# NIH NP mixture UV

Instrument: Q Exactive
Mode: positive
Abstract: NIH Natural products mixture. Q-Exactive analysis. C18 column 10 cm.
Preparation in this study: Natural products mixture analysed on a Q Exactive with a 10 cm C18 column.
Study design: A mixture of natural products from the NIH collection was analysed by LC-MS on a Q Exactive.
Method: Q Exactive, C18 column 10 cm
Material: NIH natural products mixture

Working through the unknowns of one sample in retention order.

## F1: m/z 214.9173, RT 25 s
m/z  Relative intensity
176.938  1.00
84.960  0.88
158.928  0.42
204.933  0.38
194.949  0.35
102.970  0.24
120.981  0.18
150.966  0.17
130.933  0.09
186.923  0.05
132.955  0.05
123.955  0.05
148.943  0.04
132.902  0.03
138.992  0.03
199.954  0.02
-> Likely inorganic or metal-containing ion.

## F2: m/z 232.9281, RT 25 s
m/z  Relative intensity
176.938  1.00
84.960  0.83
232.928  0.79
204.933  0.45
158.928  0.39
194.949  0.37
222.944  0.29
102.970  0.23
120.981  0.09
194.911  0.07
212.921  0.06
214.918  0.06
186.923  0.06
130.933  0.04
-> Likely inorganic or metal-containing ion.

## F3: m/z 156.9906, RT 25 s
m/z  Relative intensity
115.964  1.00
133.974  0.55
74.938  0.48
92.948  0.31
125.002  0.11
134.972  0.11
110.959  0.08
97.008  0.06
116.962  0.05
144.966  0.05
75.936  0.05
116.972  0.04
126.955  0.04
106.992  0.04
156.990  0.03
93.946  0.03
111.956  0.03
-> Likely inorganic or metal-containing ion.

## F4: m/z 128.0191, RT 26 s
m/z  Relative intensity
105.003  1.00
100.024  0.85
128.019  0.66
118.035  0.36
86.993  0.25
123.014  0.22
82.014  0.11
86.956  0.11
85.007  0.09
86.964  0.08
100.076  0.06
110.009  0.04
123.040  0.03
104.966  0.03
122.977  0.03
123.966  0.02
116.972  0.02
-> Reads as magnesium adduct ion (MgC3H6NO3+).

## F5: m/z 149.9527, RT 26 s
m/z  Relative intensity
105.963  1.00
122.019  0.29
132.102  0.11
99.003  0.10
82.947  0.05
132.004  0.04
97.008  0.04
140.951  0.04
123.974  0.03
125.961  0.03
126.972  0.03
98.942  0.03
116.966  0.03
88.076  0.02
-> Likely inorganic or metal-containing ion.

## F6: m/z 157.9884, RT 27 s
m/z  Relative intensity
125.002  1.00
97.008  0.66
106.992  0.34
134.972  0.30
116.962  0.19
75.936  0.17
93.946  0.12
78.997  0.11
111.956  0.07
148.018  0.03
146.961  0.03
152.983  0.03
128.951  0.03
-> Reads as calcium adduct ion (CaC5H5NONa+).

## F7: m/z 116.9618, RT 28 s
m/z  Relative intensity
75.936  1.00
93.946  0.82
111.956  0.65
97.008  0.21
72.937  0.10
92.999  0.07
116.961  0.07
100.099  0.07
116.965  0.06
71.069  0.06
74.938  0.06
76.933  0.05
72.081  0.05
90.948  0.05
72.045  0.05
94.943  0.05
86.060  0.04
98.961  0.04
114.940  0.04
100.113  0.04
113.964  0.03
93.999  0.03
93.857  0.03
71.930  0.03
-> Likely inorganic or metal-containing ion.

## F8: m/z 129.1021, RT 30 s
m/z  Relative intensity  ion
112.076  1.00  C6H10NO+
129.102  0.51  C6H13N2O+ (precursor)
97.008  0.29
84.081  0.27  C5H10N+
120.024  0.09
123.965  0.07
105.955  0.06
88.953  0.05
86.011  0.05
85.007  0.05
70.065  0.05  C4H8N+
78.997  0.04
112.100  0.04
95.017  0.04
70.942  0.03
84.044  0.03
111.968  0.03
86.007  0.03
106.963  0.02
77.006  0.02
106.004  0.02
-> Tentatively 4-Piperidinecarboxamide, NC(=O)C1CCNCC1 (C6H12N2O, [M+H]+).
Candidates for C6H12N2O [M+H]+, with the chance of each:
58% 4-Piperidinecarboxamide, NC(=O)C1CCNCC1
11% Nipecotamide, NC(=O)C1CCCNC1
31% none of these

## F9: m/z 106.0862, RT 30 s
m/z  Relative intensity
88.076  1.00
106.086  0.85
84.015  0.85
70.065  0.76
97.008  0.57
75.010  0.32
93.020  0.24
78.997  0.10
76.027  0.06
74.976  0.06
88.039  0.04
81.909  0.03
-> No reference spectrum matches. Formula: undetermined. Losses from the precursor: H2O to 88.076, 2 H2O to 70.065.

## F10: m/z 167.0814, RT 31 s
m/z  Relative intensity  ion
167.081  1.00  C8H11N2O2+ (precursor)
84.960  0.87
109.076  0.64  C6H9N2+
110.060  0.46  C6H8NO+
149.071  0.34  C8H9N2O+
102.970  0.27
119.060  0.20  C7H7N2+
120.981  0.19
131.060  0.15  C8H7N2+
149.012  0.09
143.997  0.07
92.049  0.06  C6H6N+
107.060  0.05  C6H7N2+
121.076  0.04  C7H9N2+
143.966  0.03
149.023  0.03
125.954  0.03
105.963  0.03
131.002  0.03
138.991  0.02
93.057  0.02
102.948  0.02
-> Ion C8H11N2O2+, likely [M+H]+ of C8H10N2O2; structure open.

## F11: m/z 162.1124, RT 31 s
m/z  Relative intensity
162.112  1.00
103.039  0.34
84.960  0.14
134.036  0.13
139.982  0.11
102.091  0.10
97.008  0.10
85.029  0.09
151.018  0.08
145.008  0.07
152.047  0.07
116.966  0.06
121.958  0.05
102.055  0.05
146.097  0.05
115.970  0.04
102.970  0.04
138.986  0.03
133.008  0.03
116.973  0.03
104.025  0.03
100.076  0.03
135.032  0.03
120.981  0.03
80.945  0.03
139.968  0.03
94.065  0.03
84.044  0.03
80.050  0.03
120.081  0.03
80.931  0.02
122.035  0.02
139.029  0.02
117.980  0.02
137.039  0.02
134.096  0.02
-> The ion is C7H16NO3+.

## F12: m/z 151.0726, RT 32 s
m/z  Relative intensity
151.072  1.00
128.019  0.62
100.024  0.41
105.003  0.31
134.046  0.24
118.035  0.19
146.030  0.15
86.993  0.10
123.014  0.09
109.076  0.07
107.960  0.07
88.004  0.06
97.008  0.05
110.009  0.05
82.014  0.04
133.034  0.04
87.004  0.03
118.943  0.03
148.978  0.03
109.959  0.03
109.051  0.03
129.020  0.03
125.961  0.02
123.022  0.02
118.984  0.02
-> Ion formula probably C5H7N6+. Some main peaks are unassigned, so the spectrum may be mixed.

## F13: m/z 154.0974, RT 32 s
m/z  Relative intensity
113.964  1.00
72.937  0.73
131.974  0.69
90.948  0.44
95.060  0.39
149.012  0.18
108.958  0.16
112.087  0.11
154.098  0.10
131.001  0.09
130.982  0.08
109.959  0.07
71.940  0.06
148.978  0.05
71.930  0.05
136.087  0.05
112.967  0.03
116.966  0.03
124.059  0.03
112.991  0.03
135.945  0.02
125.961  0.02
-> Ion C7H12N3O+, likely [M+H]+ of C7H11N3O; structure open. Some main peaks are unassigned, so the spectrum may be mixed.

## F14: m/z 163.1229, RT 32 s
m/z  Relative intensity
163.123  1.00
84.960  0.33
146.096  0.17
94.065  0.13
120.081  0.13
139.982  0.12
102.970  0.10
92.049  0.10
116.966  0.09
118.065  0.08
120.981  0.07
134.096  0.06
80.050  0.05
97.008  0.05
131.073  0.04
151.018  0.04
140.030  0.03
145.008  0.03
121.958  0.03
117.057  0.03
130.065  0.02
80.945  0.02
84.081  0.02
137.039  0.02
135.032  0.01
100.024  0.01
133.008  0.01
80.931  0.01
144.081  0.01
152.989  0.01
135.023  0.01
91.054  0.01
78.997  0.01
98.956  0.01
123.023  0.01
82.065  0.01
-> The ion is C10H15N2+. May be an in-source fragment.

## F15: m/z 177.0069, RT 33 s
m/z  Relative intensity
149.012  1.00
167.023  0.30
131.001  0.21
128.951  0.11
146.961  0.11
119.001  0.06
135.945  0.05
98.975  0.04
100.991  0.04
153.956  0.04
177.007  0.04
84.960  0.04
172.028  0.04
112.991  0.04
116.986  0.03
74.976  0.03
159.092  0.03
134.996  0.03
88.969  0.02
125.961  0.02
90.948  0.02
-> Likely metal adduct ion.

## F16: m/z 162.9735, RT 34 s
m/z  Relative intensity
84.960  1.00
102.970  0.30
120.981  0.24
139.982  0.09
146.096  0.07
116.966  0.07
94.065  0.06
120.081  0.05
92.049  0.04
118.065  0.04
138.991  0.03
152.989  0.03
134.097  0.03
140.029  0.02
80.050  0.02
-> Reads as calcium adduct ion (CaC3H7O3S+).
